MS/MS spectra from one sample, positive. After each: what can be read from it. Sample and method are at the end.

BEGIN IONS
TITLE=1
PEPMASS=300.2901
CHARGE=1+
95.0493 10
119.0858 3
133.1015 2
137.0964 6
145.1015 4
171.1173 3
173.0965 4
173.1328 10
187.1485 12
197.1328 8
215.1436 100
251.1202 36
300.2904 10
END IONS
Ion formula probably C18H38NO2+. Some main peaks are unassigned, so the spectrum may be mixed. Eluted at 9.7 min.

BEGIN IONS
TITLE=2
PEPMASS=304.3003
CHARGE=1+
91.0544 42 C7H7+
212.2375 25 C14H30N+ (loss of C7H8)
304.3003 100 C21H38N+ (precursor)
END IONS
[M]+ of C21H38N: Benzododecinium, CCCCCCCCCCCC[N+](C)(C)Cc1ccccc1, or an isomer much like it. Likely class: Benzene and substituted derivatives. Confidence 0.97. Eluted at 9.7 min.
Ranked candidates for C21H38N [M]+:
Benzododecinium, CCCCCCCCCCCC[N+](C)(C)Cc1ccccc1 97%
not listed 3%

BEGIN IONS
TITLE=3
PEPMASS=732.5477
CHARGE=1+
79.0546 2
81.0703 4
86.0967 4
87.0441 2
93.0701 2
95.0856 2
97.0650 5 C6H9O+
99.0806 5 C6H11O+
101.0964 5 C6H13O+
104.1071 3
115.0755 18 C6H11O2+
117.0912 100 C6H13O2+
157.1229 2
159.1384 2
175.1332 41 C9H19O3+
184.0737 28 C9H12O4+•
233.1750 14 C12H25O4+
291.2179 3
END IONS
Likely PPG (12), CC(O)COC(C)COC(C)COC(C)COC(C)COC(C)COC(C)COC(C)COC(C)COC(C)COC(C)COC(C)CO (C36H74O13, [M+NH4]+). Likely class: Organooxygen compounds. Confidence 0.87. Eluted at 9.7 min.
Ranked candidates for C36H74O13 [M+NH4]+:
PPG (12), CC(O)COC(C)COC(C)COC(C)COC(C)COC(C)COC(C)COC(C)COC(C)COC(C)COC(C)COC(C)CO 87%
not listed 13%

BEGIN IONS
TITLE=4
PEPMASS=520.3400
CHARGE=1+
86.0966 10 C5H12N+
124.9999 5 C2H6O4P+
184.0735 100 C5H15NO4P+
236.1495 24
502.3528 5
END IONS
Probably LPC 18:2, C26H50NO7P, as [M+H]+. Confidence 0.77. Eluted at 9.8 min.

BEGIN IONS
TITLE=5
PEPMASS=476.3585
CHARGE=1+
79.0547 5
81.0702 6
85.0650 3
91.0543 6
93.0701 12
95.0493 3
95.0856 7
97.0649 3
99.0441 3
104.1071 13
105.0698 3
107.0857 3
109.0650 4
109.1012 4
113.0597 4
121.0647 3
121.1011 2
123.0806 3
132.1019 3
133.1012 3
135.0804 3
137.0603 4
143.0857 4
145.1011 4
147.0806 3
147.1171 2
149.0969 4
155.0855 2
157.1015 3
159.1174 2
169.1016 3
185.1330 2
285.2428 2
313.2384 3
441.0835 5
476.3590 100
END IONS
Candidate ion formulas, none certain: C25H50NO7+, score 0.78. Assuming C25H50NO7+: fragment formulas: 313.2384 C18H33O4+, 285.2428 C17H33O3+, 185.1330 C14H17+, 169.1016 C13H13+, 159.1174 C12H15+, 157.1015 C12H13+, 155.0855 C12H11+, 149.0969 C10H13O+, 147.1171 C11H15+, 147.0806 C10H11O+, 145.1011 C11H13+, 143.0857 C11H11+, 137.0603 C8H9O2+, 135.0804 C9H11O+, 133.1012 C10H13+, 123.0806 C8H11O+, 121.1011 C9H13+, 121.0647 C8H9O+, 113.0597 C6H9O2+, 109.1012 C8H13+, 109.0650 C7H9O+, 107.0857 C8H11+, 105.0698 C8H9+, 99.0441 C5H7O2+, 97.0649 C6H9O+, 95.0856 C7H11+, 95.0493 C6H7O+, 93.0701 C7H9+, 91.0543 C7H7+, 85.0650 C5H9O+, 81.0702 C6H9+, 79.0547 C6H7+. Eluted at 9.8 min.

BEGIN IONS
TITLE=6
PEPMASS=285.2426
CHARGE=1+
81.0701 16 C6H9+
83.0857 6 C6H11+
85.0650 3 C5H9O+
85.1014 15 C6H13+
89.0598 3
93.0703 2 C7H9+ (loss of C10H24O3)
95.0857 22 C7H11+ (loss of C10H22O3)
97.1013 7 C7H13+ (loss of C10H20O3)
103.0755 3 C5H11O2+ (loss of C12H22O)
107.0857 2 C8H11+ (loss of C9H22O3)
109.1014 13 C8H13+ (loss of C9H20O3)
111.1169 4 C8H15+ (loss of C9H18O3)
119.0857 2 C9H11+ (loss of C8H22O3)
123.1170 8 C9H15+ (loss of C8H18O3)
133.1014 2 C10H13+ (loss of C7H20O3)
137.1325 3 C10H17+ (loss of C7H16O3)
149.0602 4
161.0961 2
165.0557 2
169.1012 2
171.1169 2
173.0961 2
183.1173 3
197.0600 2
197.1333 2
201.0912 2
211.1127 3
211.2061 6 C14H27O+ (loss of C3H6O2)
225.1277 9
229.2167 8 C14H29O2+ (loss of C3H4O)
240.2323 4
243.1382 4
253.1221 2
267.1384 2
267.1746 6
285.2428 100 C17H33O3+ (precursor)
END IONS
Tentatively the lipid MG 14:0 (C17H34O4, [M+H-H2O]+). Confidence 0.65. Eluted at 9.8 min.

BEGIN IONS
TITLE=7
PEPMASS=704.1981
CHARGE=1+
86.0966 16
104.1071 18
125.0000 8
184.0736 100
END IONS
By mass alone: 104.1071 C5H14NO+, 86.0966 C5H12N+. Commonly read as 104.1071 (choline), though other structures fit. Eluted at 9.8 min.

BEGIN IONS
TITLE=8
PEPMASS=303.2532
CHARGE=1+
81.0701 57 C6H9+
83.0857 21 C6H11+
85.1014 49 C6H13+
93.0700 18 C7H9+
95.0856 100 C7H11+
97.1014 28 C7H13+
105.0701 18 C8H9+ (loss of C9H26O4)
107.0857 21 C8H11+ (loss of C9H24O4)
109.0649 13 C7H9O+ (loss of C10H26O3)
109.1014 55 C8H13+ (loss of C9H22O4)
111.1169 22 C8H15+ (loss of C9H20O4)
119.0857 26 C9H11+ (loss of C8H24O4)
121.1013 23 C9H13+ (loss of C8H22O4)
123.1171 28 C9H15+ (loss of C8H20O4)
133.1014 21 C10H13+ (loss of C7H22O4)
137.0962 14 C9H13O+ (loss of C8H22O3)
143.0855 14
145.1010 14 C11H13+ (loss of C6H22O4)
147.1171 15 C11H15+ (loss of C6H20O4)
149.0600 30
149.0961 16 C10H13O+ (loss of C7H22O3)
159.1173 15 C12H15+ (loss of C5H20O4)
169.1011 16
173.1325 23
197.1326 18
199.1485 18
201.1278 18
211.2056 33 C14H27O+ (loss of C3H8O3)
217.1956 23 C16H25+ (loss of CH10O4)
229.2167 14 C14H29O2+ (loss of C3H6O2)
235.2060 18 C16H27O+ (loss of CH8O3)
243.1384 24
257.1903 21
271.1331 14
285.1853 25
285.2428 95 C17H33O3+ (loss of H2O)
END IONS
Tentatively the lipid MG 14:0 (C17H34O4, [M+H]+). Confidence 0.62. Eluted at 9.8 min.

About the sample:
Source given for the study: Ocean Environmental Samples
Acquired on: Q Exactive
Study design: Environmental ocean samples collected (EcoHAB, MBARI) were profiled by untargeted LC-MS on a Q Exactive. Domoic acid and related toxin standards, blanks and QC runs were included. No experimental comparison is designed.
Run details: method: Q Exactive
Data set: 220420 EcoHABMBARI0421 EnvMetabOrbi
Tags: Ocean
Repository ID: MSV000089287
